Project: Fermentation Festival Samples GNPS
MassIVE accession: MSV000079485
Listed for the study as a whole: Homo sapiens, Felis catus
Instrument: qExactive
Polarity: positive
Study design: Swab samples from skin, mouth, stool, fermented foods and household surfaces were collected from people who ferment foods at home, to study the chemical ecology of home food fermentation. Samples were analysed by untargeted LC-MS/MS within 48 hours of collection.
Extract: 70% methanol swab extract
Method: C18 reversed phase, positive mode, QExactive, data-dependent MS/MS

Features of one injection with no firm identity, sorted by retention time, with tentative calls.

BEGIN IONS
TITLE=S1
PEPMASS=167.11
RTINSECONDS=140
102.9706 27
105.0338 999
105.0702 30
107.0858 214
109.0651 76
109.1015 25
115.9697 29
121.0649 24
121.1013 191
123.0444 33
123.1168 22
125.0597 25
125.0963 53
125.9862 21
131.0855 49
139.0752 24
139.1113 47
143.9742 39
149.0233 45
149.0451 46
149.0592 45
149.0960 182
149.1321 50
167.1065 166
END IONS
Formula: undetermined. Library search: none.

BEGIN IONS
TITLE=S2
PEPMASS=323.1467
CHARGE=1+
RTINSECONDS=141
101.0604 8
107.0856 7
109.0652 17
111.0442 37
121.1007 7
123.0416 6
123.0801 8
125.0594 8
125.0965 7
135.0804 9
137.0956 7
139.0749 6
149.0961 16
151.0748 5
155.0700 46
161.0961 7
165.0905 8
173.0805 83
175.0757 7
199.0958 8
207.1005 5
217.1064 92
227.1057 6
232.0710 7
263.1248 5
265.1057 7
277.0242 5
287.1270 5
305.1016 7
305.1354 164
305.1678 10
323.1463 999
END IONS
Small ions: 155.0700 C8H11O3+, 149.0961 C10H13O+, 135.0804 C9H11O+, 111.0442 C6H7O2+, 109.0652 C7H9O+. Formula: undetermined. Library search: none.

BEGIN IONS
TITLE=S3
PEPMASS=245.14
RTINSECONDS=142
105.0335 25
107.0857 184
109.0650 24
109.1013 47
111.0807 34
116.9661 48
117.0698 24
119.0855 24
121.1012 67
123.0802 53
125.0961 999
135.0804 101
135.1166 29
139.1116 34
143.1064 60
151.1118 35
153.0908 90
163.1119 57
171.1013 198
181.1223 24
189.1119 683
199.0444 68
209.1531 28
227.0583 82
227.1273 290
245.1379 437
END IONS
Small ions: 143.1064 C8H15O2+, 125.0961 C8H13O+, 123.0802 C8H11O+, 121.1012 C9H13+, 107.0857 C8H11+. Formula: undetermined. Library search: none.

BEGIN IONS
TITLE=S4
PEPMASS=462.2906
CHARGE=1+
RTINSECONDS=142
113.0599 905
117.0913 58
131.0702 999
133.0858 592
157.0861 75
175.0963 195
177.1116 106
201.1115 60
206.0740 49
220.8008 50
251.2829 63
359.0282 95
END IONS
Small ions: 157.0861 C8H13O3+, 133.0858 C6H13O3+, 131.0702 C6H11O3+, 117.0913 C6H13O2+, 113.0599 C6H9O2+. Formula: undetermined. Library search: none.

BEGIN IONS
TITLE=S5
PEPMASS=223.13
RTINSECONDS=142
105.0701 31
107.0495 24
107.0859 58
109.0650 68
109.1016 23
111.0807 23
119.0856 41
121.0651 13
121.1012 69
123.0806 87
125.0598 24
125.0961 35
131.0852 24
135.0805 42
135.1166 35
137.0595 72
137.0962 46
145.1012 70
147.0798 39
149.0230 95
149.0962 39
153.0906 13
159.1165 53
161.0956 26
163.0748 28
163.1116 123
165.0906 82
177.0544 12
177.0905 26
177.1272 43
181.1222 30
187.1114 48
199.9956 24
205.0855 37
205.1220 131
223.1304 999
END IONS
Small ions: 149.0962 C10H13O+, 125.0961 C8H13O+, 111.0807 C7H11O+, 109.1016 C8H13+. Formula: undetermined. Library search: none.

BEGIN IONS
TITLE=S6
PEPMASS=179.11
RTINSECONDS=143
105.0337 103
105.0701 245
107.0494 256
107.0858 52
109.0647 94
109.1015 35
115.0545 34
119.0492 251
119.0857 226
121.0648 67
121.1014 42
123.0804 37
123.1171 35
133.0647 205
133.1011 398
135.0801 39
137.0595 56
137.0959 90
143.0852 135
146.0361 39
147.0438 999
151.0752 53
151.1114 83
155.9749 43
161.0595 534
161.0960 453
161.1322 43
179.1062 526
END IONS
Formula: undetermined. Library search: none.

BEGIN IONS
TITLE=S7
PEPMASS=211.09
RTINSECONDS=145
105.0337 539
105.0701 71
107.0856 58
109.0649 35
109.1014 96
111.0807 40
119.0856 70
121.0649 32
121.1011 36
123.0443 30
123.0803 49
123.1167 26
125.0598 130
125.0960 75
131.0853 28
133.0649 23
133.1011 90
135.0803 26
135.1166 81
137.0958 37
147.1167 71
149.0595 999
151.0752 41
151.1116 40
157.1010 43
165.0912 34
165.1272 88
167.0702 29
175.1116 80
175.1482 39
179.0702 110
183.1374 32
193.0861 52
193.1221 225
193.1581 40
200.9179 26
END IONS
Small ions: 147.1167 C11H15+, 135.1166 C10H15+, 133.1011 C10H13+, 125.0960 C8H13O+, 119.0856 C9H11+, 109.1014 C8H13+, 107.0856 C8H11+, 105.0701 C8H9+. Formula: undetermined. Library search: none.

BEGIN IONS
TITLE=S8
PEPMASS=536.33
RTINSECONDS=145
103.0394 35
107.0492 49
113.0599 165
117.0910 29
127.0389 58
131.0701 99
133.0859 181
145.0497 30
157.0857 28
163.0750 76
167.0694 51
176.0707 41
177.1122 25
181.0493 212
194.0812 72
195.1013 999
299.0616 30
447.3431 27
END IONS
Small ions: 133.0859 C6H13O3+, 131.0701 C6H11O3+, 127.0389 C6H7O3+, 113.0599 C6H9O2+. Formula: undetermined. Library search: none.

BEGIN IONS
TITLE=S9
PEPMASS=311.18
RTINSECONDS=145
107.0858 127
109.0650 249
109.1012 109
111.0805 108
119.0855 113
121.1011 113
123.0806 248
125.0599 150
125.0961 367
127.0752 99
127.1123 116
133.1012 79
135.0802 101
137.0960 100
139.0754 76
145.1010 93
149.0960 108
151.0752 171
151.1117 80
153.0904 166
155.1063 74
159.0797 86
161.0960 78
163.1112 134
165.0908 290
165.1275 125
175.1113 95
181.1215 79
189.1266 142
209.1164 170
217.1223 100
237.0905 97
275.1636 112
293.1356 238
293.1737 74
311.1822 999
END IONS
Small ions: 165.1275 C11H17O+, 151.1117 C10H15O+, 149.0960 C10H13O+, 145.1010 C11H13+, 137.0960 C9H13O+, 135.0802 C9H11O+, 133.1012 C10H13+, 127.1123 C8H15O+, 127.0752 C7H11O2+, 125.0961 C8H13O+, 125.0599 C7H9O2+, 123.0806 C8H11O+, 121.1011 C9H13+, 119.0855 C9H11+, 111.0805 C7H11O+, 109.1012 C8H13+, 109.0650 C7H9O+, 107.0858 C8H11+. Formula: undetermined. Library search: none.

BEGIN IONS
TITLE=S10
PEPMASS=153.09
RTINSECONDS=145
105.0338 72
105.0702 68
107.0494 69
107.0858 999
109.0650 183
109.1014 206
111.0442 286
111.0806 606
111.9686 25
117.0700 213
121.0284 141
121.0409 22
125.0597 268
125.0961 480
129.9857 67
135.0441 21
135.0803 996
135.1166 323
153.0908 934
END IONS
Small ions: 135.0803 C9H11O+, 125.0961 C8H13O+, 125.0597 C7H9O2+, 111.0806 C7H11O+, 111.0442 C6H7O2+, 109.1014 C8H13+, 109.0650 C7H9O+, 107.0858 C8H11+, 107.0494 C7H7O+, 105.0702 C8H9+. Formula: undetermined. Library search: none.

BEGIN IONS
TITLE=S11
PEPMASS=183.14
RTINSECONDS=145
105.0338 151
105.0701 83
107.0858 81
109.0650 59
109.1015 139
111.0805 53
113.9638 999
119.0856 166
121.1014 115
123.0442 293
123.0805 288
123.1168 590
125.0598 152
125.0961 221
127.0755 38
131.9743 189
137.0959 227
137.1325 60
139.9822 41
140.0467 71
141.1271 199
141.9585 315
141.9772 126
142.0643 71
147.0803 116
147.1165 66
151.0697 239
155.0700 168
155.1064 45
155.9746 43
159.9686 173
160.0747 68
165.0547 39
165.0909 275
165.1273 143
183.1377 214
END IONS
Small ions: 125.0598 C7H9O2+, 123.0805 C8H11O+, 121.1014 C9H13+, 111.0805 C7H11O+, 109.1015 C8H13+, 109.0650 C7H9O+, 107.0858 C8H11+. Formula: undetermined. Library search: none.

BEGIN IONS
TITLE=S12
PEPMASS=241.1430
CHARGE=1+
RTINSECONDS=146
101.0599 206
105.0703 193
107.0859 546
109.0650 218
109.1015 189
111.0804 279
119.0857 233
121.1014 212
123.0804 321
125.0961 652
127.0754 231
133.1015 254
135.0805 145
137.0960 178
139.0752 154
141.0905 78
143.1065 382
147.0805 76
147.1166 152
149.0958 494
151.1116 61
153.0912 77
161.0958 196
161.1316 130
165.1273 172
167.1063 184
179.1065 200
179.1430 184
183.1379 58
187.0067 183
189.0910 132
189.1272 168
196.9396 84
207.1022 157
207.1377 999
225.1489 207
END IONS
Small ions: 165.1273 C11H17O+, 161.1316 C12H17+, 151.1116 C10H15O+, 147.1166 C11H15+, 143.1065 C8H15O2+, 137.0960 C9H13O+, 135.0805 C9H11O+, 133.1015 C10H13+, 127.0754 C7H11O2+, 125.0961 C8H13O+, 123.0804 C8H11O+, 121.1014 C9H13+, 119.0857 C9H11+, 111.0804 C7H11O+, 109.1015 C8H13+, 109.0650 C7H9O+, 107.0859 C8H11+, 105.0703 C8H9+, 101.0599 C5H9O2+. Formula: undetermined. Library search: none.

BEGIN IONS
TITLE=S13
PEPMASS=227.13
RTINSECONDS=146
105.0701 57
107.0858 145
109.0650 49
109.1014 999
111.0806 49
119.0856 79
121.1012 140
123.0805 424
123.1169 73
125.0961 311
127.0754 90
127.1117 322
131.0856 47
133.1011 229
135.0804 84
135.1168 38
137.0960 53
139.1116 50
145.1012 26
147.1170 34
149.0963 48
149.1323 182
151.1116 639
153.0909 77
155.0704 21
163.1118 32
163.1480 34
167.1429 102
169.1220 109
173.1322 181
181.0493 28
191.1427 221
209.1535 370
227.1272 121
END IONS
Small ions: 173.1322 C13H17+, 149.1323 C11H17+, 133.1011 C10H13+, 123.1169 C9H15+, 121.1012 C9H13+, 119.0856 C9H11+, 109.1014 C8H13+, 107.0858 C8H11+, 105.0701 C8H9+. Formula: undetermined. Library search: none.

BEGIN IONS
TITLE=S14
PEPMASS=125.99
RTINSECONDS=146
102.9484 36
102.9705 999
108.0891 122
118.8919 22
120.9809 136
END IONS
Reads as inorganic or metal-containing ion. Confidence 0.80.

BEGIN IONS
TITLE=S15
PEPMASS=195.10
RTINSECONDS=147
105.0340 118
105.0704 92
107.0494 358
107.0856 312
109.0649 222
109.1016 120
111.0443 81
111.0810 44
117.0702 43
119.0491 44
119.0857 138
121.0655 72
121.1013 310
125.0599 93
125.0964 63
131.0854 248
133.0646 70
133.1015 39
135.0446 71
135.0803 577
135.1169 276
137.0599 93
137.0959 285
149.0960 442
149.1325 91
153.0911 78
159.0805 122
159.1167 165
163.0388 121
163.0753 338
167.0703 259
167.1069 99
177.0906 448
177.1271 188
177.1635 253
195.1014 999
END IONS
Small ions: 149.0960 C10H13O+, 137.0959 C9H13O+, 135.1169 C10H15+, 135.0803 C9H11O+, 133.1015 C10H13+, 131.0854 C10H11+, 125.0964 C8H13O+, 125.0599 C7H9O2+, 121.1013 C9H13+, 121.0655 C8H9O+, 119.0857 C9H11+, 117.0702 C9H9+, 111.0810 C7H11O+, 111.0443 C6H7O2+, 109.1016 C8H13+, 109.0649 C7H9O+, 107.0856 C8H11+, 107.0494 C7H7O+. Formula: undetermined. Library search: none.
